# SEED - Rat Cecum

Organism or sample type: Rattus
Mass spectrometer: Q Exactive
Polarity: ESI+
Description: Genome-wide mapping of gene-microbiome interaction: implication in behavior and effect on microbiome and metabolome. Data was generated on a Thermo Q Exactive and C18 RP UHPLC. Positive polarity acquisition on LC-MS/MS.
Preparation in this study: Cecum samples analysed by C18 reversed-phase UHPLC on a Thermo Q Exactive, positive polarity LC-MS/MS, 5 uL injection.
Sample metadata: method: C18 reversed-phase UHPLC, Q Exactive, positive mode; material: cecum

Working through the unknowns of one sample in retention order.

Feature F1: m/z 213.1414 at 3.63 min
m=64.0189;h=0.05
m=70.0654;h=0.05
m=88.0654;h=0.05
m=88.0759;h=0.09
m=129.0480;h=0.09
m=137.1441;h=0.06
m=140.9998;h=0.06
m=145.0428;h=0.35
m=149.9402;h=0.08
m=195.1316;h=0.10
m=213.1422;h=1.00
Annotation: Reads as inorganic or metal-containing ion. A better scan would help confirm this.

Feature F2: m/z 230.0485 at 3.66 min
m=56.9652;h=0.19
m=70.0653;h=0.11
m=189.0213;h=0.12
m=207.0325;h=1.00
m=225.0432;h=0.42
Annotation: Reads as siloxane background ion.

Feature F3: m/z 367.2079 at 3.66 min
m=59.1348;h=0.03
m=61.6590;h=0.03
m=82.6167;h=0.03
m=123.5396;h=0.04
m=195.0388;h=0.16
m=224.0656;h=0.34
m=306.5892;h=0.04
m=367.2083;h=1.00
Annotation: Best ion formula, uncertain: C18H32NaO6+. A better scan would help confirm this.

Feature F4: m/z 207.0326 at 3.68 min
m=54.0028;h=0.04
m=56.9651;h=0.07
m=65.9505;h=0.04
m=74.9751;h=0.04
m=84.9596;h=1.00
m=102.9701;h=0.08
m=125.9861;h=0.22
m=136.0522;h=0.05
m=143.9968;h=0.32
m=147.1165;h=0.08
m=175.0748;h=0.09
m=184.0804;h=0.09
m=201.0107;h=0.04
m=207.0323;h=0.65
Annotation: Reads as inorganic or metal-containing ion.

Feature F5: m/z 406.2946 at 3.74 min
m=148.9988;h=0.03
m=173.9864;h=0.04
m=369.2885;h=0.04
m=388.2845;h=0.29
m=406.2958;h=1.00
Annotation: Best ion formula, uncertain: C24H40NO4+.
Fragment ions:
- 388.2845 C24H38NO3+ loss of H2O
- 406.2958 precursor

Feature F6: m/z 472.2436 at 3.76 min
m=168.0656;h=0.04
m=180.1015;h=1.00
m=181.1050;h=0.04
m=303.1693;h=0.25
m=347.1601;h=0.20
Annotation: Formula candidates: C25H34N3O6+ (score 0.54, explains 95%). If right, neutral C25H33N3O6, [M+H]+. Assuming C25H34N3O6+: fragments: 347.1601 C18H23N2O5+, 303.1693 C17H23N2O3+, 180.1015 C10H14NO2+. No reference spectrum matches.

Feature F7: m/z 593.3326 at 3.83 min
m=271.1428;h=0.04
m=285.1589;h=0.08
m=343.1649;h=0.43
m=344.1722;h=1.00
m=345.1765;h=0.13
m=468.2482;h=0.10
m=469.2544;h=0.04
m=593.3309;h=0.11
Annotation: C33H45N4O6+; most likely C33H44N4O6 as [M+H]+. No structure assigned. Class: Tetrapyrroles and derivatives.
Chance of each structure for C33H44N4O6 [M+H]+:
- CCC1=C(C)C(Cc2[nH]c(C=C3N=C(CC4NC(=O)C(C)C4CC)C(C)=C3CCC(=O)O)c(CCC(=O)O)c2C)NC1=O (in silico): 16%
- none of these: 84%
Fragment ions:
- 285.1589 C17H21N2O2+
- 343.1649 C19H23N2O4+
- 344.1722 C19H24N2O4+•
- 468.2482 C26H34N3O5+ loss of C7H11NO
- 593.3309 precursor

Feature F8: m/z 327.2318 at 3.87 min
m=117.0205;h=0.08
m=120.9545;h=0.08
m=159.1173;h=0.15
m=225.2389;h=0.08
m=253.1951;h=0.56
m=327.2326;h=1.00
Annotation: Composition C22H31O2+; not identified further.
Chance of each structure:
- Testosterone propionate, CCC(=O)OC1CCC2C3CCC4=CC(=O)CCC4(C)C3CCC12C as [M+H-H2O]+: 30%
- C=CC(=O)OC1CC2CC1C1C3CC(C21)C1C2CC(CC2CC)C31 as [M+H]+: 6%
- none of these: 64%
Fragment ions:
- 159.1173 C12H15+ loss of C10H16O2
- 253.1951 C19H25+ loss of C3H6O2
- 327.2326 precursor
